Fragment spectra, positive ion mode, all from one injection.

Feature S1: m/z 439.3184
95.0856:29[C7H11+] 109.1012:21[C8H13+] 121.1013:35[C9H13+] 149.1326:19[C11H17+] 163.1481:20[C12H19+] 177.1642:53[C13H21+] 187.1479:21[C14H19+] 189.1632:27[C14H21+] 357.1473:100 439.3204:23[precursor]
-> The ion is C29H43O3+. Estimated probability 1.00. RT 7.4 min.

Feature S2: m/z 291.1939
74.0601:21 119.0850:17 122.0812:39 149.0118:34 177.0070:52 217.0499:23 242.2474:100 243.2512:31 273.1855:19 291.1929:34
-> Tentative composition C18H27O3+. RT 5.5 min.

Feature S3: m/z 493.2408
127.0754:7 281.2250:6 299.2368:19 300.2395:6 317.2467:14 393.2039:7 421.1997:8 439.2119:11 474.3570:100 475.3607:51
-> Losses from the precursor: 3 H2O to 439.2119. Fragments with one fitting formula: 127.0754 C7H11O2+. No formula scored well. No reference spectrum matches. RT 4.0 min.

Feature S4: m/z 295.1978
69.0700:5[C5H9+] 81.0700:4[C6H9+] 95.0854:6[C7H11+] 107.0857:6[C8H11+] 121.1011:5[C9H13+] 249.0909:7 253.0646:5 277.0854:19 277.1415:6 295.1985:100[precursor]
-> Likely formula C14H28N2O3 ([M+Na]+, ion C14H28N2NaO3+). Likely class: Carboxylic acids and derivatives. This ion alone may not settle the call. Estimated probability 0.90. RT 4.1 min.

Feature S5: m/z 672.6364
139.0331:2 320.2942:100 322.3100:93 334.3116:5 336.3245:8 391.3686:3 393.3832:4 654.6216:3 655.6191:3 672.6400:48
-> Formula candidates: C43H82N3O2+ (62% of fragment height). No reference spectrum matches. RT 8.2 min.

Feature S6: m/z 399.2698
69.0701:1 81.0700:1 109.1012:1 129.0543:1 336.2595:2 337.2707:54[C19H38NaO3+ (loss of CH2O3)] 339.2465:1 353.1878:2 381.2588:8 399.2717:100[precursor]
-> Tentative composition C20H40NaO6+. Estimated probability 0.76. RT 4.5 min.

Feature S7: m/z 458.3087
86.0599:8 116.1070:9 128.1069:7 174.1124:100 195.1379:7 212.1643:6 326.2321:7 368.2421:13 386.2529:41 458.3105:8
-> Formula candidates: C24H44NO7+ (96% of fragment height). Under C24H44NO7+: fragments: 386.2529 C20H36NO6+, 368.2421 C20H34NO5+, 326.2321 C18H32NO4+, 212.1643 C12H22NO2+, 195.1379 C12H19O2+, 174.1124 C8H16NO3+. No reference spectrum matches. RT 4.2 min.

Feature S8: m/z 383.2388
88.0760:2 95.0854:4[C7H11+] 109.1013:3[C8H13+] 121.1005:2[C9H13+] 283.1520:3[C13H24NaO5+] 318.2074:3 336.8918:2 365.2639:3 383.2389:100[precursor]
-> Tentative composition C19H36NaO6+. This ion alone may not settle the call. Estimated probability 0.66. RT 4.9 min.

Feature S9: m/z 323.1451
81.0699:10[C6H9+] 85.0649:9[C5H9O+] 95.0853:13[C7H11+] 109.1011:13[C8H13+] 161.0959:14[C11H13O+] 191.0701:19 205.0859:34[C12H13O3+] 241.1579:10 287.1625:9 323.1459:100[precursor]
-> Tentative composition C15H24NaO6+. Estimated probability 0.56. RT 4.2 min.

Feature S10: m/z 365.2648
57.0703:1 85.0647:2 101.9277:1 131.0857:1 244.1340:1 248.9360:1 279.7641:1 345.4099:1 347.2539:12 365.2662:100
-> Fragments with one fitting formula: 131.0857 C10H11+, 85.0647 C5H9O+, 57.0703 C4H9+. No formula scored well. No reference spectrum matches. RT 5.9 min.

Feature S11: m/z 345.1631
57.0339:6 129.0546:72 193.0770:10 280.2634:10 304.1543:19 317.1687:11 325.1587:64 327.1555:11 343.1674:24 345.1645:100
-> Losses from the precursor: HF to 325.1587, CO to 317.1687. Fragments with one fitting formula: 129.0546 C6H9O3+, 57.0339 C3H5O+. No formula scored well. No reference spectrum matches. RT 5.2 min.

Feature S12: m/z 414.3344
86.0601:14[C4H8NO+] 112.0756:17[C6H10NO+] 116.1070:21[C6H14NO+] 212.1641:56[C12H22NO2+] 228.1580:6 229.1433:7 230.1749:12 282.2057:7 300.2165:6 414.3357:100[precursor]
-> Tentative composition C27H44NO2+. Estimated probability 0.73. RT 4.5 min.

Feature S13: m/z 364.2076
133.0646:3 138.0889:4 181.0835:7[C8H14NaO3+] 236.1619:100[C12H23NNaO2+] 248.1259:11[C12H19NNaO3+] 266.1357:30[C12H21NNaO4+ (loss of C6H10O)] 279.1564:6[C14H24NaO4+ (loss of C4H7NO)] 346.1997:2 355.0861:2 364.2096:52[precursor]
-> Likely formula C18H31NO5 ([M+Na]+, ion C18H31NNaO5+). Estimated probability 0.72. RT 4.9 min.

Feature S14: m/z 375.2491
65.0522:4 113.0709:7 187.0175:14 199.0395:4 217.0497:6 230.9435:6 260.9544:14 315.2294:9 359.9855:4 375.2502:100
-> The ion is C21H36NaO4+. This ion alone may not settle the call. RT 6.8 min.

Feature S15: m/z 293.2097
69.0699:49[C5H9+] 81.0698:51[C6H9+] 95.0855:36[C7H11+] 105.0699:29[C8H9+] 107.0854:27[C8H11+] 133.1012:28[C10H13+] 149.0963:27[C10H13O+] 233.1167:100 275.1998:72[C18H27O2+ (loss of H2O)] 293.2104:38[precursor]
-> Likely formula C18H28O3 ([M+H]+, ion C18H29O3+). Likely class: Fatty Acyls. Estimated probability 0.78. RT 5.4 min.

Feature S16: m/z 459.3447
92.9151:21 95.0855:42[C7H11+] 109.1013:26[C8H13+] 121.1013:98[C9H13+] 135.1169:23[C10H15+] 149.1323:84[C11H17+] 177.1636:100[C13H21+] 201.1639:26[C15H21+] 203.1794:35[C15H23+] 247.1698:40[C16H23O2+]
-> Tentative composition C29H47O4+. Estimated probability 0.87. RT 7.7 min.
Ranked candidates for C29H46O4 [M+H]+: CC(C)=CC1CC(O)(C2CCC3C2CCC2C3(C)CCC3C(C)(C)C(O)CCC32C)C(=O)O1, p=0.13 | Platanic acid, CC(=O)C1CCC2(C(=O)O)CCC3(C)C(CCC4C5(C)CCC(O)C(C)(C)C5CCC43C)C12, p=0.11 | CC(=O)OC1CCC2(C)C(CCC3(C)C2CCC2C4CCCC4(C(=O)O)CCC23C)C1(C)C, p=0.09 | not listed, p=0.67

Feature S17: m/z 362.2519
81.0699:55[C6H9+] 109.0648:43[C7H9O+] 109.1012:31[C8H13+] 121.1015:35[C9H13+] 125.0960:32[C8H13O+] 137.0960:42[C9H13O+] 173.1176:41[C9H17O3+] 273.1844:39[C18H25O2+ (loss of H11NO4)] 291.1956:100[C18H27O3+ (loss of H9NO3)] 309.2068:36[C18H29O4+ (loss of 2 H2O + NH3)]
-> Tentatively delta14-9-PhytoF, CCC(O)C=CC(O)C1CC(O)C(CCCCCCCC(=O)O)O1 or a related isomer (C18H32O6, [M+NH4]+). Estimated probability 0.59. RT 4.0 min.
Ranked candidates for C18H32O6 [M+NH4]+: delta14-10-PhytoF, CCC(O)C=CC1OC(C(O)CCCCCCCC(=O)O)CC1O, p=0.13 | delta14-9-PhytoF, CCC(O)C=CC(O)C1CC(O)C(CCCCCCCC(=O)O)O1, p=0.09 | delta10-13-PhytoF, CCC1OC(C(O)C=CC(O)CCCCCCCC(=O)O)CC1O, p=0.04 | FA 18:2+4O, CCC(O)C1CC(O)C(C=CC(O)CCCCCCCC(=O)O)O1, p=0.04 | not listed, p=0.70

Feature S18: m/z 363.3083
57.0703:26[C4H9+] 71.0856:24[C5H11+] 80.9481:4 85.1012:15[C6H13+] 89.0596:100 90.9765:44 107.0710:3 133.0860:28 158.9641:23 184.8895:3
-> Tentatively 3,6,9,12-Tetraoxatetracosan-1-ol, CCCCCCCCCCCCOCCOCCOCCOCCO or a related isomer (C20H42O5, [M+H]+). Likely class: Organooxygen compounds. Estimated probability 0.60. RT 8.1 min.
Ranked candidates for C20H42O5 [M+H]+: 3,6,9,12-Tetraoxatetracosan-1-ol, CCCCCCCCCCCCOCCOCCOCCOCCO, p=0.60 | 2-[2-[2-[2-(3-methylundecoxy)ethoxy]ethoxy]ethoxy]ethanol, CCCCCCCCC(C)CCOCCOCCOCCOCCO, p=0.04 | 2-[2-[2-[2-(5-methylundecoxy)ethoxy]ethoxy]ethoxy]ethanol, CCCCCCC(C)CCCCOCCOCCOCCOCCO, p=0.03 | not listed, p=0.33

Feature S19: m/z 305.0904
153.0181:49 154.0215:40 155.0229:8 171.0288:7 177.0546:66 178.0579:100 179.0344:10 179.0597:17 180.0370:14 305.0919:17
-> Fragments with one fitting formula: 171.0288 C7H7O5+. Formula candidates: C10H17N4O5S+ (61% of fragment height). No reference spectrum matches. RT 4.9 min.

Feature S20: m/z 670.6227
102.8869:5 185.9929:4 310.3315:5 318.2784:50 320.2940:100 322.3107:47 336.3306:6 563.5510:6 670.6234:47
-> Tentative composition C41H82NO5+. The selected precursor is its M+2 isotope peak. Estimated probability 0.61. RT 8.1 min.

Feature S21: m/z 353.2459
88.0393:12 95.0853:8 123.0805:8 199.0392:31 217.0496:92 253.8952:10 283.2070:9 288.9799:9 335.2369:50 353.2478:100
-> Tentative composition C24H33O2+. RT 5.9 min.

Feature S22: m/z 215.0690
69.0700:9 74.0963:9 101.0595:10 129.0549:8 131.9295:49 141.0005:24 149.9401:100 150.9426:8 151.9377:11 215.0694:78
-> Fragments with one fitting formula: 101.0595 C5H9O2+, 74.0963 C4H12N+, 69.0700 C5H9+. No formula scored well. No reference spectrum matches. RT 14.4 min.

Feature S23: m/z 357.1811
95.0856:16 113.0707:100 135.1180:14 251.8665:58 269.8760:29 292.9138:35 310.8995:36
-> Fragments with one fitting formula: 113.0707 C5H9N2O+, 95.0856 C7H11+. No formula scored well. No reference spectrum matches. RT 7.6 min.

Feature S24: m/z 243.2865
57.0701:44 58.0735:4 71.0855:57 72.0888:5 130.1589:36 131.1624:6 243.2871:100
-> The ion is C16H36N+. Likely class: Organonitrogen compounds. The selected precursor is its M+1 isotope peak. Estimated probability 0.96. RT 5.7 min.

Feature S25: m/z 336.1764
95.0855:3 120.0803:2 149.0964:2 192.1008:1 198.1124:27[C10H16NO3+] 220.0942:100[C10H15NNaO3+] 236.1620:14[C12H23NNaO2+] 271.0850:2 313.1480:4 336.1789:4[precursor]
-> Tentative composition C16H27NNaO5+. This ion alone may not settle the call. Estimated probability 0.77. RT 4.6 min.

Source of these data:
Source: Gorilla gorilla
Acquired on: Q Exactive
Study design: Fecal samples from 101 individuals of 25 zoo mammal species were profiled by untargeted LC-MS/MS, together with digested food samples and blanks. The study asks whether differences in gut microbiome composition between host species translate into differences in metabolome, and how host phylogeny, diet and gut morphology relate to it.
Material: feces
Method: LC-MS/MS, Q Exactive, DDA
Extract: 50% methanol
Data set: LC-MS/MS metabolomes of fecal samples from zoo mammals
Tags: Feces
